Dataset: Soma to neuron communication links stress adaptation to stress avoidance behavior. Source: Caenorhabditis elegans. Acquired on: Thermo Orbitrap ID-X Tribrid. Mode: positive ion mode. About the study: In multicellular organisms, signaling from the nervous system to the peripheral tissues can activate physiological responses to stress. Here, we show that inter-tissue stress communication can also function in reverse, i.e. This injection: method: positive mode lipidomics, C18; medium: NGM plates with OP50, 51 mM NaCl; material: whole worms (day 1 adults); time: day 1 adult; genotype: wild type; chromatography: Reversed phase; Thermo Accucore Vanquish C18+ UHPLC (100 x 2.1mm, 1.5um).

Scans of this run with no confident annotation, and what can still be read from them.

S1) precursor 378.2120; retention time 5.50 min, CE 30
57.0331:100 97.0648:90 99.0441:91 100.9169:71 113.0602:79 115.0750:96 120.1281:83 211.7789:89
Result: C17H32NO8+; most likely C17H28O8 as [M+NH4]+. No structure assigned. This scan alone may not settle the call.
Peak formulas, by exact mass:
  m/z 115.0750 C6H11O2+
  m/z 113.0602 C6H9O2+
  m/z 99.0441 C5H7O2+
  m/z 97.0648 C6H9O+
  m/z 57.0331 C3H5O+
Chance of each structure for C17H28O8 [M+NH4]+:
  C(OCC(COCC1CO1)(COCC1CO1)COCC1CO1)C1CO1: 34%
  CCC(=O)OCC(COC(=O)CC)(COC(=O)CC)COC(=O)CC: 5%
  something else: 61%

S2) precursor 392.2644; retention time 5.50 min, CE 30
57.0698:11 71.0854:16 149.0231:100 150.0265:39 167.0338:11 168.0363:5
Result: Tentative composition C19H38NO7+. This ion alone may not settle the call. The spectrum may be mixed.
Peak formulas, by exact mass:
  m/z 167.0338 C8H7O4+
  m/z 149.0231 C8H5O3+
  m/z 71.0854 C5H11+
  m/z 57.0698 C4H9+

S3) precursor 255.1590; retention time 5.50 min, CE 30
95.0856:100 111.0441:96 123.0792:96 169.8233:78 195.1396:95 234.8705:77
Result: Tentative composition C14H23O4+. This scan alone may not settle the call. The spectrum may be mixed.
Peak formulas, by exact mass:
  m/z 123.0792 C8H11O+
  m/z 111.0441 C6H7O2+
  m/z 95.0856 C7H11+

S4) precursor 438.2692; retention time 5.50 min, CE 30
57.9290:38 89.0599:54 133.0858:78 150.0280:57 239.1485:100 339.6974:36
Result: Tentative composition C20H40NO9+. This ion alone may not settle the call. The spectrum may be mixed.
Peak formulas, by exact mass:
  m/z 239.1485 C10H23O6+
  m/z 133.0858 C6H13O3+
  m/z 89.0599 C4H9O2+

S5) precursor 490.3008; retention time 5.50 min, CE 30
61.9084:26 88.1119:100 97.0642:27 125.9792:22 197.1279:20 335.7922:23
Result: Low-mass fragments fit 97.0642 C6H9O+, 88.1119 C5H14N+. The spectrum may be mixed.

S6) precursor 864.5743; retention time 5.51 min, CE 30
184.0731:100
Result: Tentatively the lipid PC 40:7;O2 (C48H82NO10P, [M+H]+).
Peak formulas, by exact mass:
  m/z 184.0731 C5H15NO4P+

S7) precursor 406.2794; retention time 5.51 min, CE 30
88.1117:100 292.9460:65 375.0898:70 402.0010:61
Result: Tentative composition C20H40NO7+. This ion alone may not settle the call. Some main peaks are unassigned, so the spectrum may be mixed. The spectrum may be mixed.

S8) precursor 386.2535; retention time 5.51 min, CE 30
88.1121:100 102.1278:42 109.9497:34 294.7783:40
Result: Tentative composition C20H36NO6+. The spectrum may be mixed.
Peak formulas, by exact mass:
  m/z 102.1278 C6H16N+
  m/z 88.1121 C5H14N+

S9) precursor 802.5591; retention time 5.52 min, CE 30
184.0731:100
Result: Tentative composition C43H81NO10P+.
Peak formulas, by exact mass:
  m/z 184.0731 C5H15NO4P+

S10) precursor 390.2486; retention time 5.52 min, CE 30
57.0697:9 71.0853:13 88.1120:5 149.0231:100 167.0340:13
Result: Low-mass fragments fit 88.1120 C5H14N+, 71.0853 C5H11+, 57.0697 C4H9+.

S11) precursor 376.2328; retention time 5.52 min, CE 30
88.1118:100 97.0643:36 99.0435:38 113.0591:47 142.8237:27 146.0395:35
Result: Tentative composition C18H34NO7+.
Peak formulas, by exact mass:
  m/z 113.0591 C6H9O2+
  m/z 99.0435 C5H7O2+
  m/z 97.0643 C6H9O+
  m/z 88.1118 C5H14N+

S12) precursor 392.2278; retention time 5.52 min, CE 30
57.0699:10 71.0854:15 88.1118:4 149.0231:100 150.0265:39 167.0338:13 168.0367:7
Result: Tentative composition C18H34NO8+. This ion alone may not settle the call. The spectrum may be mixed.
Peak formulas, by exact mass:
  m/z 167.0338 C8H7O4+
  m/z 149.0231 C8H5O3+
  m/z 88.1118 C5H14N+
  m/z 71.0854 C5H11+
  m/z 57.0699 C4H9+

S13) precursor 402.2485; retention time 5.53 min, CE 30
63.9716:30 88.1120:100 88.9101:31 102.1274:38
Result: Tentative composition C20H36NO7+. This ion alone may not settle the call. The spectrum may be mixed.
Peak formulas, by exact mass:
  m/z 102.1274 C6H16N+
  m/z 88.1120 C5H14N+

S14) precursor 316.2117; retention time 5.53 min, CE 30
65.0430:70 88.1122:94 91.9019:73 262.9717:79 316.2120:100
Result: The ion is C16H30NO5+. This scan alone may not settle the call. Some main peaks are unassigned, so the spectrum may be mixed. The spectrum may be mixed.

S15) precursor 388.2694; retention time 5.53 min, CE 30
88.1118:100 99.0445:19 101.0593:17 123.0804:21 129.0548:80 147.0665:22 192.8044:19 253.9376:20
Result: Tentative composition C20H38NO6+. The spectrum may be mixed.
Peak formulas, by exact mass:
  m/z 129.0548 C6H9O3+
  m/z 123.0804 C8H11O+
  m/z 101.0593 C5H9O2+
  m/z 99.0445 C5H7O2+

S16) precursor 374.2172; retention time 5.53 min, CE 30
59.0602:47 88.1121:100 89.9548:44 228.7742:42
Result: Tentative composition C18H32NO7+. This scan alone may not settle the call. Some main peaks are unassigned, so the spectrum may be mixed. The spectrum may be mixed.

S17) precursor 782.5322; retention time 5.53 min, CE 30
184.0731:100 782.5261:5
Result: Tentative composition C43H77NO9P+.
Peak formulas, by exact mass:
  m/z 782.5261 C43H77NO9P+ (precursor)
  m/z 184.0731 C5H15NO4P+

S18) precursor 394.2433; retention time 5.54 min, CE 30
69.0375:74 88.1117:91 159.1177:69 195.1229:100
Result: Tentative composition C18H36NO8+. This ion alone may not settle the call. The spectrum may be mixed.
Peak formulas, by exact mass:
  m/z 195.1229 C8H19O5+
  m/z 88.1117 C5H14N+

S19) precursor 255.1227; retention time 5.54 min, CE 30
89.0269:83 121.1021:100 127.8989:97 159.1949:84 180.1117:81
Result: Tentative composition C13H19O5+. This scan alone may not settle the call. Some main peaks are unassigned, so the spectrum may be mixed. The spectrum may be mixed.

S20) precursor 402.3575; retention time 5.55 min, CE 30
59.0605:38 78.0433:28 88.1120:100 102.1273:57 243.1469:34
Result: Tentative composition C23H48NO4+. This scan alone may not settle the call. The spectrum may be mixed.

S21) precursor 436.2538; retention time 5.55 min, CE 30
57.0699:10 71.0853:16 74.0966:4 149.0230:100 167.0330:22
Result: Low-mass fragments fit 71.0853 C5H11+, 57.0699 C4H9+. The spectrum may be mixed.

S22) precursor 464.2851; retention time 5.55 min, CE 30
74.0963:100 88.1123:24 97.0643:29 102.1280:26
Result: Tentative composition C22H42NO9+. This ion alone may not settle the call. The spectrum may be mixed.
Peak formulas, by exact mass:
  m/z 102.1280 C6H16N+
  m/z 97.0643 C6H9O+
  m/z 88.1123 C5H14N+
  m/z 74.0963 C4H12N+

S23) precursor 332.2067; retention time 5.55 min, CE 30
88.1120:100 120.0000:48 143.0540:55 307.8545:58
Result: Tentative composition C16H30NO6+. This scan alone may not settle the call.

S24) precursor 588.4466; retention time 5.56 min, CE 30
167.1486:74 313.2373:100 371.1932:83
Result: The ion is C32H62NO8+. This scan alone may not settle the call.

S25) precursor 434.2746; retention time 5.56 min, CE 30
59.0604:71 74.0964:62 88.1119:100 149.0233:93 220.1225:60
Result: Tentative composition C21H40NO8+. This scan alone may not settle the call. The spectrum may be mixed.
Peak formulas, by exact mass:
  m/z 149.0233 C8H5O3+
  m/z 88.1119 C5H14N+
  m/z 74.0964 C4H12N+
